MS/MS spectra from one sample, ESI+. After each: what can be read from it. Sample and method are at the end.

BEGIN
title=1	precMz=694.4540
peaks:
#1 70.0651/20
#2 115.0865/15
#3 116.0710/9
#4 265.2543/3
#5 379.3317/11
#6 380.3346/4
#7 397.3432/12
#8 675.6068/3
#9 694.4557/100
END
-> Small ions: 116.0710 C5H10NO2+, 115.0865 C5H11N2O+, 70.0651 C4H8N+. No confident formula. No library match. Observed at 23.0 min.

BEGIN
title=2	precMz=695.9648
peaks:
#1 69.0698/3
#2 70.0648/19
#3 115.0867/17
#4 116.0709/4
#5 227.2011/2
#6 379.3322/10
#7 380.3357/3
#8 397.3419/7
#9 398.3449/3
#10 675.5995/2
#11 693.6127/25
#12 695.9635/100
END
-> Small ions: 116.0709 C5H10NO2+, 115.0867 C5H11N2O+, 70.0648 C4H8N+, 69.0698 C5H9+. No confident formula. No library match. Observed at 24.0 min.

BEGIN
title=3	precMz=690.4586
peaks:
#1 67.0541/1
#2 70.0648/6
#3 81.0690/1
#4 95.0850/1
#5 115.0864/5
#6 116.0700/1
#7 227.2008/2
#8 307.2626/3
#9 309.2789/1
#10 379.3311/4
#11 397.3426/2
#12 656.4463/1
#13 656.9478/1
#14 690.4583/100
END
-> Small ions: 116.0700 C5H10NO2+, 115.0864 C5H11N2O+, 95.0850 C7H11+, 81.0690 C6H9+, 70.0648 C4H8N+, 67.0541 C5H7+. No confident formula. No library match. Observed at 24.0 min.

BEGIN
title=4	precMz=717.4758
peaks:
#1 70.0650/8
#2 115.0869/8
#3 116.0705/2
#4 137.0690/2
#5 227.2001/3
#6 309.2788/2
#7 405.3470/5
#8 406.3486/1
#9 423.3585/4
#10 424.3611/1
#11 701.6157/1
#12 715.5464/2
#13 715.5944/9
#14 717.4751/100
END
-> Small ions: 116.0705 C5H10NO2+, 115.0869 C5H11N2O+, 70.0650 C4H8N+. No confident formula. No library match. Observed at 24.1 min.

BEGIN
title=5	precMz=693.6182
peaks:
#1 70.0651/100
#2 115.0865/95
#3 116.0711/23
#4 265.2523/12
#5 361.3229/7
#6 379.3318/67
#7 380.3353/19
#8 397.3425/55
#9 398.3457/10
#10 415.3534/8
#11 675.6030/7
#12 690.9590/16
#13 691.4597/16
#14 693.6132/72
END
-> Likely formula C42H80N2O5 ([M+H]+, ion C42H81N2O5+). Confidence 0.95. Observed at 24.2 min.
Peak formulas, by exact mass: 70.0651 C4H8N+; 115.0865 C5H11N2O+; 116.0711 C5H10NO2+; 265.2523 C18H33O+; 361.3229 C23H41N2O+; 379.3318 C23H43N2O2+; 397.3425 C23H45N2O3+; 415.3534 C23H47N2O4+; 675.6030 C42H79N2O4+ loss of H2O; 693.6132 precursor
Candidates for C42H80N2O5 [M+H]+, with the chance of each: CCCCCCCCCCCCCCCC(CC(=O)NC(CCCN)C(=O)O)OC(=O)CCCCCCCCCC1CC1CCCCCC, p=0.30; CCCCCCCCCC=CCCCCCCCC(=O)OC(CCCCCCCCC)CCCCCCCC(=O)NC(CCCN)C(=O)O, p=0.06; CCCCCCCCC=CCCCCCCCCC(=O)OC(CCCCCCCCCCCCCCC)CC(=O)NC(CCCN)C(=O)O (in silico), p=0.03; none of these, p=0.61

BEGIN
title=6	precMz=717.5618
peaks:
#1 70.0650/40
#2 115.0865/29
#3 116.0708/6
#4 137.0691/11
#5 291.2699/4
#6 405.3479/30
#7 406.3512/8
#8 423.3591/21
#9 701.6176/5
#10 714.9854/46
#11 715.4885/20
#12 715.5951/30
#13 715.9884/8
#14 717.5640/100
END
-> Small ions: 116.0708 C5H10NO2+, 115.0865 C5H11N2O+, 70.0650 C4H8N+. No confident formula. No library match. Observed at 25.1 min.

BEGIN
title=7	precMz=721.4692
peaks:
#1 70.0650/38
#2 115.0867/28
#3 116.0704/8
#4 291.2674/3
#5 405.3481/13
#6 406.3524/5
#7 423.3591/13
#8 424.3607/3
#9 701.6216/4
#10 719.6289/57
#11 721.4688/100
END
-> Small ions: 116.0704 C5H10NO2+, 115.0867 C5H11N2O+, 70.0650 C4H8N+. No confident formula. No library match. Observed at 25.1 min.

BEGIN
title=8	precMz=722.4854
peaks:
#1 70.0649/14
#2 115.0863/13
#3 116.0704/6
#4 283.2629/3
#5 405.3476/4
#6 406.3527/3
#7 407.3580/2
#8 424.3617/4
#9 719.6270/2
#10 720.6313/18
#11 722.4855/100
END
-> Small ions: 116.0704 C5H10NO2+, 115.0863 C5H11N2O+, 70.0649 C4H8N+. No confident formula. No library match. Observed at 25.3 min.

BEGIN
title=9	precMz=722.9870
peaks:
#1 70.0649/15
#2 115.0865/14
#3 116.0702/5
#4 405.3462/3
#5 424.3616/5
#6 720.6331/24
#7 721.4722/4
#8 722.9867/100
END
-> Small ions: 116.0702 C5H10NO2+, 115.0865 C5H11N2O+, 70.0649 C4H8N+. No confident formula. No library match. Observed at 25.4 min.

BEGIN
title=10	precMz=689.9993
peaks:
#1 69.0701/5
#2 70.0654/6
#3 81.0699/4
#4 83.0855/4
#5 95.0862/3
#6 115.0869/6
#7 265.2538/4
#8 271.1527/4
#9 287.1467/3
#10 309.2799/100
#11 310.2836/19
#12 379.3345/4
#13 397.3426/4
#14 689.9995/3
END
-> Small ions: 115.0869 C5H11N2O+, 70.0654 C4H8N+, 69.0701 C5H9+. No confident formula. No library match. Observed at 26.2 min.

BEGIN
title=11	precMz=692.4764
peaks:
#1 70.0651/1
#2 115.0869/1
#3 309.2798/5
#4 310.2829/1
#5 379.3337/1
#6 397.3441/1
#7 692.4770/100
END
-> Small ions: 115.0869 C5H11N2O+, 70.0651 C4H8N+. No confident formula. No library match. Observed at 26.2 min.

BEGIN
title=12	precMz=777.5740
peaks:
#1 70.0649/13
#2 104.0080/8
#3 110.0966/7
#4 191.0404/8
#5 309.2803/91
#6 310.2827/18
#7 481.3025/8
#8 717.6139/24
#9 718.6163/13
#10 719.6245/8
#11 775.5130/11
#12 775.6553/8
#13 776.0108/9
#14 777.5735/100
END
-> Small ions: 110.0966 C7H12N+, 70.0649 C4H8N+. No confident formula. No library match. Observed at 27.3 min.

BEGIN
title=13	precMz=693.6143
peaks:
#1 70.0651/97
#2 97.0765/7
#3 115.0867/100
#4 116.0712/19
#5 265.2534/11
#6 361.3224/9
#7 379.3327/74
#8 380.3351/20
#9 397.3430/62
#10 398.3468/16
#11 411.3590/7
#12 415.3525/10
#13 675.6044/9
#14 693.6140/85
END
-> Likely formula C42H80N2O5 ([M+H]+, ion C42H81N2O5+). Confidence 0.95. Observed at 27.4 min.
Peak formulas, by exact mass: 70.0651 C4H8N+; 97.0765 C5H9N2+; 115.0867 C5H11N2O+; 116.0712 C5H10NO2+; 265.2534 C18H33O+; 361.3224 C23H41N2O+; 379.3327 C23H43N2O2+; 397.3430 C23H45N2O3+; 411.3590 C24H47N2O3+; 415.3525 C23H47N2O4+; 675.6044 C42H79N2O4+ loss of H2O; 693.6140 precursor
Candidates for C42H80N2O5 [M+H]+, with the chance of each: CCCCCCCCCCCCCCCC(CC(=O)NC(CCCN)C(=O)O)OC(=O)CCCCCCCCCC1CC1CCCCCC, p=0.24; CCCCCCCCCC=CCCCCCCCC(=O)OC(CCCCCCCCC)CCCCCCCC(=O)NC(CCCN)C(=O)O, p=0.03; CCCCCCCCC=CCCCCCCCCC(=O)OC(CCCCCCCCCCCCCCC)CC(=O)NC(CCCN)C(=O)O (in silico), p=0.03; none of these, p=0.70

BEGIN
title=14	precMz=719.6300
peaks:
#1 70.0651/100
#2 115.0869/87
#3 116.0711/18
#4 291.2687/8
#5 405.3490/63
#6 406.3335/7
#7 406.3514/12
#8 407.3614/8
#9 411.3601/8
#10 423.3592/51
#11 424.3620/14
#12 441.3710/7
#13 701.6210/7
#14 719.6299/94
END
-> Likely formula C44H82N2O5 ([M+H]+, ion C44H83N2O5+). Confidence 0.96. Observed at 27.4 min.
Peak formulas, by exact mass: 70.0651 C4H8N+; 115.0869 C5H11N2O+; 116.0711 C5H10NO2+; 291.2687 C20H35O+; 405.3490 C25H45N2O2+; 406.3335 C25H44NO3+; 407.3614 C25H47N2O2+; 411.3601 C24H47N2O3+; 423.3592 C25H47N2O3+; 441.3710 C25H49N2O4+; 701.6210 C44H81N2O4+ loss of H2O; 719.6299 precursor
Candidates for C44H82N2O5 [M+H]+, with the chance of each: CCCCCCCCC=CC(CCCCCCCCC(=O)NC(CCCN)C(=O)O)OC(=O)CCCCCCCC=CCCCCCCCCC, p=0.13; CCCCCCCCC=CCCCCCCCC(CC(=O)NC(CCCN)C(=O)O)OC(=O)CCCCCCCC=CCCCCCCCCC (in silico), p=0.06; none of these, p=0.81

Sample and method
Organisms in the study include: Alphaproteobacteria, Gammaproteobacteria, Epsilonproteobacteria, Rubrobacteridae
Mass spectrometer: maXis
Material: bacterial cells
Method: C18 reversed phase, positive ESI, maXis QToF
Extract: acetone extract of biomass
Title: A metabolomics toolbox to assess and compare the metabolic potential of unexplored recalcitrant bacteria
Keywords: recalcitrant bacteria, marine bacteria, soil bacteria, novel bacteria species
